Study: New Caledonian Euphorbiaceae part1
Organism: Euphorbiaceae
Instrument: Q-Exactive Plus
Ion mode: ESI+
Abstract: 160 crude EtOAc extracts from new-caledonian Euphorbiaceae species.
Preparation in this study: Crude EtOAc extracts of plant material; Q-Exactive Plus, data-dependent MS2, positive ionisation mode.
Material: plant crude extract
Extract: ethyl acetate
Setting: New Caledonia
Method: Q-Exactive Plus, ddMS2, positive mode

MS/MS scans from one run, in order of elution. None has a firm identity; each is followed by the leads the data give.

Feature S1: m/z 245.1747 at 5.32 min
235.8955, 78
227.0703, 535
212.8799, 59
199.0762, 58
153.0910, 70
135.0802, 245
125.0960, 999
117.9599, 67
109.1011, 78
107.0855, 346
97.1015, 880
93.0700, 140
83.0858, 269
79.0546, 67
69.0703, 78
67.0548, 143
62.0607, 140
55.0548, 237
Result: Small ions: 125.0960 C8H13O+, 109.1011 C8H13+, 97.1015 C7H13+, 83.0858 C6H11+, 69.0703 C5H9+, 67.0548 C5H7+, 55.0548 C4H7+. No confident formula. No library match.

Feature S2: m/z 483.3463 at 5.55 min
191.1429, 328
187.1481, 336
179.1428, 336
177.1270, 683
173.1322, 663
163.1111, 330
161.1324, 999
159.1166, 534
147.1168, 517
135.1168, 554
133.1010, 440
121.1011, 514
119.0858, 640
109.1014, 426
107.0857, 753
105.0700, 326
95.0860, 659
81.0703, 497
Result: Small ions: 173.1322 C13H17+, 161.1324 C12H17+, 159.1166 C12H15+, 147.1168 C11H15+, 135.1168 C10H15+, 133.1010 C10H13+, 119.0858 C9H11+, 109.1014 C8H13+, 107.0857 C8H11+, 105.0700 C8H9+, 95.0860 C7H11+, 81.0703 C6H9+. No confident formula. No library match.

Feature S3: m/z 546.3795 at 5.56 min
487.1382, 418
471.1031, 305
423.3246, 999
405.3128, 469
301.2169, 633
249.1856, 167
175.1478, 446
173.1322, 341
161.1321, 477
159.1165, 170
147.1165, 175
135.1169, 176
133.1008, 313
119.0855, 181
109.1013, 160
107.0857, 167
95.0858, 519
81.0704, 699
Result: Small ions: 173.1322 C13H17+, 159.1165 C12H15+, 147.1165 C11H15+, 135.1169 C10H15+, 133.1008 C10H13+, 119.0855 C9H11+, 109.1013 C8H13+, 107.0857 C8H11+, 95.0858 C7H11+, 81.0704 C6H9+. No confident formula. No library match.

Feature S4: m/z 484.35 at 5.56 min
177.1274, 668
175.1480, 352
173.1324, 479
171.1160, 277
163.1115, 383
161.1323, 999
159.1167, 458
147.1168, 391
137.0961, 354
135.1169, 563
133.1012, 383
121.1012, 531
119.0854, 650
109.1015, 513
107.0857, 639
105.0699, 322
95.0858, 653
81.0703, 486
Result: Tentative composition C31H47O4+. The selected precursor is its M+1 isotope peak.

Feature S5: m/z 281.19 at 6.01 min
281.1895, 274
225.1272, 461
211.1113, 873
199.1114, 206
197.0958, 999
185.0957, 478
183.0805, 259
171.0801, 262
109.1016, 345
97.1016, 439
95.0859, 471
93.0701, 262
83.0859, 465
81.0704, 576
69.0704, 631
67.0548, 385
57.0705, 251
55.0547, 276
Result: Small ions: 109.1016 C8H13+, 97.1016 C7H13+, 95.0859 C7H11+, 93.0701 C7H9+, 83.0859 C6H11+, 81.0704 C6H9+, 69.0704 C5H9+, 67.0548 C5H7+, 57.0705 C4H9+, 55.0547 C4H7+. No confident formula. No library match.

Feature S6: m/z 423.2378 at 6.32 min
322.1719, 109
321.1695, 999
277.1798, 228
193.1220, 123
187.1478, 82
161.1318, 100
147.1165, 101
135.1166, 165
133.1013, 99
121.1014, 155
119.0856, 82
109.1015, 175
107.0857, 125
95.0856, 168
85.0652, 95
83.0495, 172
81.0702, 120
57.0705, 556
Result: Small ions: 135.1166 C10H15+, 133.1013 C10H13+, 119.0856 C9H11+, 109.1015 C8H13+, 107.0857 C8H11+, 95.0856 C7H11+, 85.0652 C5H9O+, 83.0495 C5H7O+, 81.0702 C6H9+. No confident formula. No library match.

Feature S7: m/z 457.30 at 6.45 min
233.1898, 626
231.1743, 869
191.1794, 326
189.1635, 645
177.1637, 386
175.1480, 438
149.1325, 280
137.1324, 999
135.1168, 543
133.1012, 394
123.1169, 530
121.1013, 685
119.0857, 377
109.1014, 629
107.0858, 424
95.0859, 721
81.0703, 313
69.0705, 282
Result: Small ions: 149.1325 C11H17+, 137.1324 C10H17+, 135.1168 C10H15+, 133.1012 C10H13+, 123.1169 C9H15+, 119.0857 C9H11+, 109.1014 C8H13+, 107.0858 C8H11+, 95.0859 C7H11+, 81.0703 C6H9+, 69.0705 C5H9+. No confident formula. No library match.

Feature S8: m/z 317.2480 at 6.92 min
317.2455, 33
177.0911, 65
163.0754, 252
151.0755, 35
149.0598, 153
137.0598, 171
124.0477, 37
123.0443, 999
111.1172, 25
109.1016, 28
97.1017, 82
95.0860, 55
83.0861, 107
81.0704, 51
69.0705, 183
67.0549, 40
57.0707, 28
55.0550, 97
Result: Small ions: 123.0443 C7H7O2+, 97.1017 C7H13+, 95.0860 C7H11+, 83.0861 C6H11+, 81.0704 C6H9+. No confident formula. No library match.

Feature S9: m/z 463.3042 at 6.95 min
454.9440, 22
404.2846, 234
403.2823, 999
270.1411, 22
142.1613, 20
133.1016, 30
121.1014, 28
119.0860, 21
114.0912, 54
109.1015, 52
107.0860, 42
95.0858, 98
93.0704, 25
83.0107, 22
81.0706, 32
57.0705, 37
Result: Small ions: 114.0912 C6H12NO+, 109.1015 C8H13+, 95.0858 C7H11+. No confident formula. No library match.

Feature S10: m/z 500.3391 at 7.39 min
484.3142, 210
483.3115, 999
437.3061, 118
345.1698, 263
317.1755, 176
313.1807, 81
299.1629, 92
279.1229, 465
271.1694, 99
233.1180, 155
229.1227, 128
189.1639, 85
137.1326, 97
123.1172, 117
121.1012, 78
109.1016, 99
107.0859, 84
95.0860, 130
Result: Small ions: 137.1326 C10H17+, 123.1172 C9H15+, 109.1016 C8H13+, 107.0859 C8H11+, 95.0860 C7H11+. No confident formula. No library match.

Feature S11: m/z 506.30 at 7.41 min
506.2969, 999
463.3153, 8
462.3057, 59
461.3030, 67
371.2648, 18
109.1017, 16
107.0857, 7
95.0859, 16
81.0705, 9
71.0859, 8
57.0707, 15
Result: Small ions: 109.1017 C8H13+, 107.0857 C8H11+, 95.0859 C7H11+, 81.0705 C6H9+, 71.0859 C5H11+. No confident formula. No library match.

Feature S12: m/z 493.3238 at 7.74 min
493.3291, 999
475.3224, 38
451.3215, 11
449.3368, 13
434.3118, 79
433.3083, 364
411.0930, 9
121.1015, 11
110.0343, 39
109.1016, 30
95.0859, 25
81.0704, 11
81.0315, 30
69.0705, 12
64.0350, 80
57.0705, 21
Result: Small ions: 109.1016 C8H13+, 95.0859 C7H11+. No confident formula. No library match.

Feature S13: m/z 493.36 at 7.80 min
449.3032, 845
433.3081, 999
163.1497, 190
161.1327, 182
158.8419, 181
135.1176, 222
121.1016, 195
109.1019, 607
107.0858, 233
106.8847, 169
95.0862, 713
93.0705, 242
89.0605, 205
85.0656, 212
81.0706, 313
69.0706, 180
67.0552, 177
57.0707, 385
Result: Small ions: 161.1327 C12H17+, 107.0858 C8H11+, 95.0862 C7H11+, 93.0705 C7H9+. No confident formula. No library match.

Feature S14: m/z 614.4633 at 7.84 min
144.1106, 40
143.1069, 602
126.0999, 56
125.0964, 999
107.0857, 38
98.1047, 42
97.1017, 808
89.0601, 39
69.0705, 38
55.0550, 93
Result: Small ions: 143.1069 C8H15O2+, 125.0964 C8H13O+, 97.1017 C7H13+. No confident formula. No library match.

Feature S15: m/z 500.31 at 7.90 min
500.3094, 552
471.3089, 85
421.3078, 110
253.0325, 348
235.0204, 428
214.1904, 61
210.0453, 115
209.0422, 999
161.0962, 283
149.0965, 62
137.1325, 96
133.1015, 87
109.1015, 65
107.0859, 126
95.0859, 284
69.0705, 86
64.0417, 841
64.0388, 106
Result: Small ions: 149.0965 C10H13O+, 137.1325 C10H17+, 133.1015 C10H13+, 109.1015 C8H13+, 107.0859 C8H11+, 95.0859 C7H11+, 69.0705 C5H9+. No confident formula. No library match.

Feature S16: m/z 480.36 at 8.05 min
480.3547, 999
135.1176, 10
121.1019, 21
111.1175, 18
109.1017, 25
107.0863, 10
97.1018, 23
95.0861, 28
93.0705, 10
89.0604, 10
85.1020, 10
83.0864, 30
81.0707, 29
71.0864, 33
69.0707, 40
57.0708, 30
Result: Small ions: 111.1175 C8H15+, 109.1017 C8H13+, 97.1018 C7H13+, 95.0861 C7H11+, 93.0705 C7H9+. No confident formula. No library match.

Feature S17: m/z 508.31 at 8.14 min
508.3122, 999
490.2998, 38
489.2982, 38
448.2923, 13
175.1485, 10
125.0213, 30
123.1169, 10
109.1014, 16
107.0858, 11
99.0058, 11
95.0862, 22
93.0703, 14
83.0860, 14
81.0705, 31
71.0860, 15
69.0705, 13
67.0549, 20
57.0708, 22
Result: Small ions: 123.1169 C9H15+, 109.1014 C8H13+, 107.0858 C8H11+, 93.0703 C7H9+, 83.0860 C6H11+, 81.0705 C6H9+, 71.0860 C5H11+, 69.0705 C5H9+. No confident formula. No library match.

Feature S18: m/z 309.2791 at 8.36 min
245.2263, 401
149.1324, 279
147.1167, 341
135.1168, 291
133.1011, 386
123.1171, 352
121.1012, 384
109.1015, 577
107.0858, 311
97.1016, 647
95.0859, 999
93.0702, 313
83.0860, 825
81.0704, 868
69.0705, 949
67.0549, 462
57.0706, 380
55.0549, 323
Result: Small ions: 149.1324 C11H17+, 135.1168 C10H15+, 123.1171 C9H15+, 109.1015 C8H13+, 107.0858 C8H11+, 97.1016 C7H13+, 95.0859 C7H11+, 93.0702 C7H9+, 83.0860 C6H11+, 81.0704 C6H9+. No confident formula. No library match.

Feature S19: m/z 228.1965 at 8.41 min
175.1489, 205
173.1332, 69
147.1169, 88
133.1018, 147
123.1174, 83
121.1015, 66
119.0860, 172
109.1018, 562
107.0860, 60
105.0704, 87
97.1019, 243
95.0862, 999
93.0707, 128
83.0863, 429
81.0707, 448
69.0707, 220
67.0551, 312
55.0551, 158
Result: Small ions: 123.1174 C9H15+, 109.1018 C8H13+. No confident formula. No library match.

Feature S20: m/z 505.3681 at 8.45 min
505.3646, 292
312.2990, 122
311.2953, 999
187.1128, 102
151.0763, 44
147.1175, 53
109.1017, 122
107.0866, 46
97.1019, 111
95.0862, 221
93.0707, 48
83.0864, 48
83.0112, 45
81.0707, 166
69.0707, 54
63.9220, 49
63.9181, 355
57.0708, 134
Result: Small ions: 147.1175 C11H15+, 109.1017 C8H13+, 95.0862 C7H11+. No confident formula. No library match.

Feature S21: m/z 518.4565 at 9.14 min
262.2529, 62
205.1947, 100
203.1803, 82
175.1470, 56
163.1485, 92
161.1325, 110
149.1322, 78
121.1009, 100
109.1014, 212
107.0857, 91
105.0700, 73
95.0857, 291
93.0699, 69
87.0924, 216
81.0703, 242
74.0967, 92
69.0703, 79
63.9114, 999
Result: Small ions: 163.1485 C12H19+, 161.1325 C12H17+, 149.1322 C11H17+, 109.1014 C8H13+, 107.0857 C8H11+, 105.0700 C8H9+, 95.0857 C7H11+, 93.0699 C7H9+, 81.0703 C6H9+, 74.0967 C4H12N+, 69.0703 C5H9+. No confident formula. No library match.

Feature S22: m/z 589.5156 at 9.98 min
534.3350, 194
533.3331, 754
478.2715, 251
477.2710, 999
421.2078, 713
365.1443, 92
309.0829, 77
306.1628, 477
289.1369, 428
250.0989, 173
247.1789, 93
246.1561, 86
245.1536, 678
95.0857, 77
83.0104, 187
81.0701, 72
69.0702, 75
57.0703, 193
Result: Small ions: 95.0857 C7H11+, 81.0701 C6H9+, 69.0702 C5H9+, 57.0703 C4H9+. No confident formula. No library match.

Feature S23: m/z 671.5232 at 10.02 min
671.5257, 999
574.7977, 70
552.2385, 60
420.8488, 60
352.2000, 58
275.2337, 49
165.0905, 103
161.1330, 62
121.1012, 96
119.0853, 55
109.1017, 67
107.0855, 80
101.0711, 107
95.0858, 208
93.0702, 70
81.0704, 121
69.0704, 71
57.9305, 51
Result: Small ions: 161.1330 C12H17+, 119.0853 C9H11+, 109.1017 C8H13+, 107.0855 C8H11+, 101.0711 C4H9N2O+, 95.0858 C7H11+, 93.0702 C7H9+, 81.0704 C6H9+, 69.0704 C5H9+. No confident formula. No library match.

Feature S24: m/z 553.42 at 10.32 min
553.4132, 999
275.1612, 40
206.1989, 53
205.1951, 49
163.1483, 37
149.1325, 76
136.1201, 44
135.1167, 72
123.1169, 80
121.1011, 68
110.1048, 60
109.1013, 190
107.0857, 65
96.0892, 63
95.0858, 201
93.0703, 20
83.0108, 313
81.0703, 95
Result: Small ions: 163.1483 C12H19+, 149.1325 C11H17+, 135.1167 C10H15+, 123.1169 C9H15+, 109.1013 C8H13+, 107.0857 C8H11+, 95.0858 C7H11+, 93.0703 C7H9+, 81.0703 C6H9+. No confident formula. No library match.

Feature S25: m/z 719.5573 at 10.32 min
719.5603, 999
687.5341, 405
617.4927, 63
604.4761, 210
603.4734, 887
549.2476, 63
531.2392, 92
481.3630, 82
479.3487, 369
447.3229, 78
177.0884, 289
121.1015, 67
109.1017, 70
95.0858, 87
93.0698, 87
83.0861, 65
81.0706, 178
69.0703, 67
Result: Small ions: 109.1017 C8H13+, 95.0858 C7H11+, 93.0698 C7H9+, 83.0861 C6H11+, 69.0703 C5H9+. No confident formula. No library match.
